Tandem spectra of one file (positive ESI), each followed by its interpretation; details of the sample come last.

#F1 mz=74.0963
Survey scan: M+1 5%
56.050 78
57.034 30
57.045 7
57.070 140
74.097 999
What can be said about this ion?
Ion formula C4H12N+; adduct and structure open. Retention time: 1383 s. Collision energy 53.
Annotated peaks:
57.070 C4H9+ loss of NH3
74.097 C4H12N+ (precursor)

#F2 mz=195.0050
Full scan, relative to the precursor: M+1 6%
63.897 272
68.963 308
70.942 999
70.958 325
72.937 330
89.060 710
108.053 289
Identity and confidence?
Reads as inorganic or metal-containing ion. Retention time: 1377 s. Collision energy 53.

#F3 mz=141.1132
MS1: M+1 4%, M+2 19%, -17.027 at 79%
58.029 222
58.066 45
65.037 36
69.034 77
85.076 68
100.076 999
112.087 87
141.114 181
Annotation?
Ion formula C6H13N4+; adduct and structure open. Much of the strong signal is not assigned to this ion. Retention time: 1387 s. Collision energy 53.

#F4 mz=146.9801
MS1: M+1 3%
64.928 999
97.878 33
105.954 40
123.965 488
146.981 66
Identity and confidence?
Reads as inorganic or metal-containing ion. Retention time: 1383 s. Collision energy 53.

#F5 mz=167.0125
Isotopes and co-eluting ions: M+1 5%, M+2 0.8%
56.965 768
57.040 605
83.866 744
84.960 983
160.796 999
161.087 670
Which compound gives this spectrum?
Reads as inorganic or metal-containing ion. Retention time: 1387 s. Collision energy 53.

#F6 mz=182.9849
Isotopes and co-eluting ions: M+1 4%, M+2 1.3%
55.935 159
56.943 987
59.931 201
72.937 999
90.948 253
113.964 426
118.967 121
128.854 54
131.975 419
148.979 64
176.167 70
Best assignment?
Reads as inorganic or metal-containing ion. Retention time: 1389 s. Collision energy 53.

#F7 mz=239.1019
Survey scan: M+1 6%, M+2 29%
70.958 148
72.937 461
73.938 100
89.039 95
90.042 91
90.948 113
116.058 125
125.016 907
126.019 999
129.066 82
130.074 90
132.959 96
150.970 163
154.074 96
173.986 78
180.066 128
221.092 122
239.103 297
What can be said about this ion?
Ion formula C13H17ClNO+; adduct and structure open. The selected precursor is its M+1 isotope peak. Retention time: 1379 s. Collision energy 53.

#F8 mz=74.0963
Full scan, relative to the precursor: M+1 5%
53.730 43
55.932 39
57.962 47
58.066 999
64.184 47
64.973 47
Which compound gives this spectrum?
Ion formula C4H12N+; adduct and structure open. Likely class: Organonitrogen compounds. Retention time: 1383 s. Collision energy 53.
Annotated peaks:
58.066 C3H8N+ loss of CH4
Chance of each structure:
Sec-Butylamine, CCC(C)N as [M+H]+: 15%
Diethylamine, CCNCC as [M+H]+: 13%
N-Butylamine, CCCCN as [M+H]+: 13%
Isobutylamine, CC(C)CN as [M+H]+: 10%
Tetramethylammonium, C[N+](C)(C)C as [M]+: 10%
none of these: 39%

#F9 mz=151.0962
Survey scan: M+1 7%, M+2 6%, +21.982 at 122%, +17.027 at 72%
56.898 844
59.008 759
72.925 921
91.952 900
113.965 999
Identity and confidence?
Likely formula C6H14O4 ([M+H]+, ion C6H15O4+). Much of the strong signal is not assigned to this ion. Retention time: 1387 s. Collision energy 53.

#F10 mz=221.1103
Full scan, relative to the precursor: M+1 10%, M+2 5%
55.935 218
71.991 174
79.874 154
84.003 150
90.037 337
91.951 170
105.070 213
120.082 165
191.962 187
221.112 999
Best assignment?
Tentatively Xylazine, Cc1cccc(C)c1NC1=NCCCS1 (C12H16N2S, [M+H]+). Likely class: Benzene and substituted derivatives. Retention time: 1383 s. Collision energy 53.
Annotated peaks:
71.991 C2H2NS+
90.037 C3H8NS+
105.070 C8H9+
120.082 C8H10N+
221.112 C12H17N2S+ (precursor)
Chance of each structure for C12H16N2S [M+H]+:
Xylazine, Cc1cccc(C)c1NC1=NCCCS1: 64%
Cc1ccc(CNC2=NCCCS2)cc1: 3%
none of these: 33%

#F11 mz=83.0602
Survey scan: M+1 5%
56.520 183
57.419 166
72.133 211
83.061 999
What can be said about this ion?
Ion formula C4H7N2+; adduct and structure open. A better scan would help confirm this. Retention time: 1386 s. Collision energy 53.

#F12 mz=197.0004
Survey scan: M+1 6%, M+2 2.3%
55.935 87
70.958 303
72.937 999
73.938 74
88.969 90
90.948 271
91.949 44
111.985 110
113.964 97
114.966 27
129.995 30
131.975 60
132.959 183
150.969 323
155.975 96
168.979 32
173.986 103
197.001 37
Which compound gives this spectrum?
Reads as inorganic or metal-containing ion. Retention time: 1386 s. Collision energy 53.

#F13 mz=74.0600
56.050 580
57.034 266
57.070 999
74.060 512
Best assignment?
Likely formula C3H7NO ([M+H]+, ion C3H8NO+). The spectrum may be mixed. Retention time: 1387 s. Collision energy 53.

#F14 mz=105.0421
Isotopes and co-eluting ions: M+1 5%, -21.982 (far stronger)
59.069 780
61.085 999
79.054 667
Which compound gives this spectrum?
Ion formula C4H6N2Na+; adduct and structure open. Another ion of the same compound would help confirm this. Retention time: 1379 s. Collision energy 53.

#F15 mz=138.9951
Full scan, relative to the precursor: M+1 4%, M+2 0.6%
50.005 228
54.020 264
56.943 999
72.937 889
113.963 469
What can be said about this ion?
Reads as inorganic or metal-containing ion. Retention time: 1386 s. Collision energy 53.

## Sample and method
Organism or sample type: Rattus norvegicus
Instrument: Thermo Q Exactive Orbitrap
Time: 3 weeks treatment
Treatment: vehicle (saline)
Health: control (group housed)
Material: serum
This injection: group: Control; chromatography: HILIC; SeQuant ZIC-HILIC (150 x 2.1mm,5um)
Data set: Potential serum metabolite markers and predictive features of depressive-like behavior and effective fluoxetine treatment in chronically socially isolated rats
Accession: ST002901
